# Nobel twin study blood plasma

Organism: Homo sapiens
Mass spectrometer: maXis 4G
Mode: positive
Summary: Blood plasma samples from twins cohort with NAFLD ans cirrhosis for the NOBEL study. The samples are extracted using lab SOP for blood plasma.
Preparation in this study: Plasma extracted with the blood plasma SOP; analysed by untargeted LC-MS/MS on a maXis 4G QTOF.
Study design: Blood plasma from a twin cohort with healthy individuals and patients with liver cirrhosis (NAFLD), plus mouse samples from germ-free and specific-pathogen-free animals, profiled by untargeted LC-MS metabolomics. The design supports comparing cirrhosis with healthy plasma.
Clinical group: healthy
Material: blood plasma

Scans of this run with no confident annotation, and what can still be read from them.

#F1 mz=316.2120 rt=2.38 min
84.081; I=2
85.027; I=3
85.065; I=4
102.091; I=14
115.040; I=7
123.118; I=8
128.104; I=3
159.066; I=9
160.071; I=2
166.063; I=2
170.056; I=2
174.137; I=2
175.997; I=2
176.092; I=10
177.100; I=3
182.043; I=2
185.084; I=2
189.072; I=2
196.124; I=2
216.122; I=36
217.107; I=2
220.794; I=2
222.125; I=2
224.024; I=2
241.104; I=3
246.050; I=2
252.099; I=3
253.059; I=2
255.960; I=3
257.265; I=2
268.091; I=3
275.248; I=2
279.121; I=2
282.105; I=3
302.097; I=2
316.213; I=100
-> Likely formula C16H29NO5 ([M+H]+, ion C16H30NO5+).
Structure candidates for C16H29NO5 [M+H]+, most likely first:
0.43 COC(=O)CCC(=O)OCCN1C(C)(C)CC(O)CC1(C)C
0.10 C=C(CC(=O)OC)OOCCN1C(C)(C)CC(O)CC1(C)C
0.47 other
Peak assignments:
316.213 = C16H30NO5+ (precursor)
217.107 = C10H17O5+
216.122 = C10H18NO4+
159.066 = C7H11O4+
115.040 = C5H7O3+
102.091 = C5H12NO+
85.065 = C5H9O+
84.081 = C5H10N+

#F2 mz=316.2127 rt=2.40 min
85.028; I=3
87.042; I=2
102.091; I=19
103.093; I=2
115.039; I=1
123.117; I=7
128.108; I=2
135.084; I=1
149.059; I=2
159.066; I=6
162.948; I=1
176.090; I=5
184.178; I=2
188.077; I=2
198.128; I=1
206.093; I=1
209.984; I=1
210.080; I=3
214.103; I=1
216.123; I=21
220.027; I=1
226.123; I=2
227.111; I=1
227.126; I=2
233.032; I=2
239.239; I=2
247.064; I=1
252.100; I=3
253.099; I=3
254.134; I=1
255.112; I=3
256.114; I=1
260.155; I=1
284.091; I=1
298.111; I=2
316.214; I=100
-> Low-mass fragments fit 159.066 C8H7N4+, 123.117 C9H15+, 115.039 C5H7O3+, 102.091 C5H12NO+, 85.028 C4H5O2+. Formula: undetermined. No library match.

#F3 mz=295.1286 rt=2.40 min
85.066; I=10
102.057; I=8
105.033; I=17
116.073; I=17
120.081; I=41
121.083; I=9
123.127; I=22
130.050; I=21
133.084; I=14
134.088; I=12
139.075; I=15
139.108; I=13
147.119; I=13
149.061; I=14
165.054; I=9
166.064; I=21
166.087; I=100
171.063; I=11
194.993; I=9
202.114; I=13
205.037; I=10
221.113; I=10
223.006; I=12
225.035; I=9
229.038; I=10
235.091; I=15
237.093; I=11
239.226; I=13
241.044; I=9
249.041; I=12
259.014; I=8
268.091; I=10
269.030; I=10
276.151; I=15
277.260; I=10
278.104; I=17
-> The ion is C14H19N2O5+.

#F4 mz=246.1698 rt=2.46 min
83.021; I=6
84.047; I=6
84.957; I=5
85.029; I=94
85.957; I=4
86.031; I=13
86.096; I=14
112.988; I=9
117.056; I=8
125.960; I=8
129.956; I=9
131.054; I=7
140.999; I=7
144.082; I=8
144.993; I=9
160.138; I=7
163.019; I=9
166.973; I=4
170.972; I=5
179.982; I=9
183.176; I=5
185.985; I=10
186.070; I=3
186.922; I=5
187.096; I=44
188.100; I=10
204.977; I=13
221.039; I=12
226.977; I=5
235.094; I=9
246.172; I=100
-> Neutral losses: C3H9N to 187.096. Low-mass fragments fit 86.096 C5H12N+, 85.029 C4H5O2+. Formula candidates: C12H24NO4+ (score 0.12, explains 28%). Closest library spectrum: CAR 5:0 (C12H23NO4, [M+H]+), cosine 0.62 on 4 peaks; too weak to name it.

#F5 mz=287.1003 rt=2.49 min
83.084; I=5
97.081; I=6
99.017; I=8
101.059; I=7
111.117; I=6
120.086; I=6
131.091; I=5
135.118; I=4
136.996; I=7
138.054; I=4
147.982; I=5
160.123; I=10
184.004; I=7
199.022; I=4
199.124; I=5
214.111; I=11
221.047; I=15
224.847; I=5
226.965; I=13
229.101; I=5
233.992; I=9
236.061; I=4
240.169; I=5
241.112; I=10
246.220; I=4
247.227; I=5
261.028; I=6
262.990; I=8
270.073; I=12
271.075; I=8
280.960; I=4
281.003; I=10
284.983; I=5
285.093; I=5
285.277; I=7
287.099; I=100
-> Ion formula probably C13H16N2NaO4+. This scan alone may not settle the call.

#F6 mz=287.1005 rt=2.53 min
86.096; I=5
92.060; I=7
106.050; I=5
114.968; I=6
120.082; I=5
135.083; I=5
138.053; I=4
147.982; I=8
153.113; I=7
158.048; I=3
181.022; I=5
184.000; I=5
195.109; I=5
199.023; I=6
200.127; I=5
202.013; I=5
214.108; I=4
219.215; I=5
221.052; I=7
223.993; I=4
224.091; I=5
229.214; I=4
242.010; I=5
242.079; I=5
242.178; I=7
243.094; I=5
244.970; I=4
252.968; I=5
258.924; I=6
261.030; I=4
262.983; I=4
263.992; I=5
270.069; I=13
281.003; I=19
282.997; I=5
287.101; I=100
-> The ion is C13H16N2NaO4+. This scan alone may not settle the call.

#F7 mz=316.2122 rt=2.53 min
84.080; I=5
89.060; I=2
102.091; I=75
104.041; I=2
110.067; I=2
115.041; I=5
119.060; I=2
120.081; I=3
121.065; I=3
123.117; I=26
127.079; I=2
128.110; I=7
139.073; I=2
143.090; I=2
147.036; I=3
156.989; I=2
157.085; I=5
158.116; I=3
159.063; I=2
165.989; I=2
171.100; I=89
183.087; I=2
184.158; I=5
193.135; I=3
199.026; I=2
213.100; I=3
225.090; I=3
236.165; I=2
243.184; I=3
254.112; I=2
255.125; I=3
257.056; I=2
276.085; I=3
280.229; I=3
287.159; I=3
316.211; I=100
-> Likely formula C16H29NO5 ([M+H]+, ion C16H30NO5+). This scan alone may not settle the call.
Structure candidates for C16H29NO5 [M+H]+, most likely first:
0.16 COC(=O)CCC(=O)OCCN1C(C)(C)CC(O)CC1(C)C
0.84 other
Peak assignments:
316.211 = C16H30NO5+ (precursor)
157.085 = C8H13O3+
123.117 = C9H15+
102.091 = C5H12NO+
84.080 = C5H10N+

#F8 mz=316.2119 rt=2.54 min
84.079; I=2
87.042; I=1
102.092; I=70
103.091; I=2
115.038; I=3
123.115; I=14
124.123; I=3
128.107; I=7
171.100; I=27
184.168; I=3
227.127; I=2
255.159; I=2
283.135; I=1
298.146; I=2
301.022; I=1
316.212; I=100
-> Likely formula C16H29NO5 ([M+H]+, ion C16H30NO5+). This scan alone may not settle the call.
Structure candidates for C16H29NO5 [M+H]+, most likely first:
0.16 COC(=O)CCC(=O)OCCN1C(C)(C)CC(O)CC1(C)C
0.84 other
Peak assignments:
316.212 = C16H30NO5+ (precursor)
128.107 = C7H14NO+
102.092 = C5H12NO+

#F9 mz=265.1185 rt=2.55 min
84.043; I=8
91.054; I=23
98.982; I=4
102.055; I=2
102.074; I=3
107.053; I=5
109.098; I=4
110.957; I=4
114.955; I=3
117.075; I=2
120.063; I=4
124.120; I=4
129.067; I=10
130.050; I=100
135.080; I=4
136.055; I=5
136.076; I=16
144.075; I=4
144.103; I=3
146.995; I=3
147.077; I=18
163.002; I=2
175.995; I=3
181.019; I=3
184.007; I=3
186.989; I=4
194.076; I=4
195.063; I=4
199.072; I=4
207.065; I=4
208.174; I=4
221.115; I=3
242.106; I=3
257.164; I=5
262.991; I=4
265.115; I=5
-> Tentatively Phenylacetylglutamine, NC(=O)CCC(NC(=O)Cc1ccccc1)C(=O)O (C13H16N2O4, [M+H]+). Class: Carboxylic acids and derivatives. This scan alone may not settle the call.
Structure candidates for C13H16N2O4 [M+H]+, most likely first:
0.52 Phenylacetylglutamine, NC(=O)CCC(NC(=O)Cc1ccccc1)C(=O)O
0.48 other
Peak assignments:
265.115 = C13H17N2O4+ (precursor)
147.077 = C5H11N2O3+
136.076 = C8H10NO+
130.050 = C5H8NO3+
91.054 = C7H7+
84.043 = C4H6NO+

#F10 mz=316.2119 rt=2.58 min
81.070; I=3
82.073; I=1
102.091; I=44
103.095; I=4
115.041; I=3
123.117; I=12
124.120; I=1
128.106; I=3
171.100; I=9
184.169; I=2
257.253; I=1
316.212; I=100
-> Likely formula C16H29NO5 ([M+H]+, ion C16H30NO5+). This scan alone may not settle the call.
Structure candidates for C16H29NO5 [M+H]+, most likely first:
0.16 COC(=O)CCC(=O)OCCN1C(C)(C)CC(O)CC1(C)C
0.84 other
Peak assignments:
316.212 = C16H30NO5+ (precursor)
184.169 = C11H22NO+
123.117 = C9H15+
102.091 = C5H12NO+
81.070 = C6H9+

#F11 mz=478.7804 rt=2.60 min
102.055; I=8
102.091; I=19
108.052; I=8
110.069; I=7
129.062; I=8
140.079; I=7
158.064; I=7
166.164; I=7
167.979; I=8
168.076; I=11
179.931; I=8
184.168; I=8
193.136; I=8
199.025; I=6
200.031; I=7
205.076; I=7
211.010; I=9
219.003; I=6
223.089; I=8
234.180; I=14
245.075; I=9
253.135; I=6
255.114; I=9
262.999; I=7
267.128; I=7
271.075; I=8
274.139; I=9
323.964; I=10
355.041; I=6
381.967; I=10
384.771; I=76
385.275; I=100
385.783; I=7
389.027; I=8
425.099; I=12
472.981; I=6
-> Low-mass fragments fit 102.091 C5H12NO+, 102.055 C4H8NO2+. Formula: undetermined. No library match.

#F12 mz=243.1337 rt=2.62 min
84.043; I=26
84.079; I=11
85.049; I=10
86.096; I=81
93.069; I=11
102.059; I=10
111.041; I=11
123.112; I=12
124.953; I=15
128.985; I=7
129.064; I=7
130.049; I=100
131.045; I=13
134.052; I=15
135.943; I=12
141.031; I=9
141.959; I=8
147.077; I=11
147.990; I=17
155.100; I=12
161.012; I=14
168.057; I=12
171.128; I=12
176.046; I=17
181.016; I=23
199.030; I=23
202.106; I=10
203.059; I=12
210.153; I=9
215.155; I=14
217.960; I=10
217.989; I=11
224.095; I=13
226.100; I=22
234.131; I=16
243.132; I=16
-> The ion is C11H19N2O4+.

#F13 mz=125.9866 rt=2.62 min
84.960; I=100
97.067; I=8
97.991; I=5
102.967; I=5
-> Likely inorganic or metal-containing ion.

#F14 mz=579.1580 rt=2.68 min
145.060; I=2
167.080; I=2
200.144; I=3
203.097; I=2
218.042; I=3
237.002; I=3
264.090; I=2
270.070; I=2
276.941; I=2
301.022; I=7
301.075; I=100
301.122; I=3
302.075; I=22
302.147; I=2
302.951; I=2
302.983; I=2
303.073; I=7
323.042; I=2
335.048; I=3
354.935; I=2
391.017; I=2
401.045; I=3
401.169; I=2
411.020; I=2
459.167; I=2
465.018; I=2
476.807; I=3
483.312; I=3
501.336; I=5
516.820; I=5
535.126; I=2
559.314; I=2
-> Formula candidates: C27H28N2NaO11+ (score 0.22, explains 70%). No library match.

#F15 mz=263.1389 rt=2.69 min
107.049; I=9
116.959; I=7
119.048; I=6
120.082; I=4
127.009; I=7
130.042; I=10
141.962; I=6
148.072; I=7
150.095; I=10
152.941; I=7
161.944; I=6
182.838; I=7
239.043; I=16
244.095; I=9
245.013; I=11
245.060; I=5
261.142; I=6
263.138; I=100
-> Ion formula probably C14H19N2O3+. This scan alone may not settle the call.
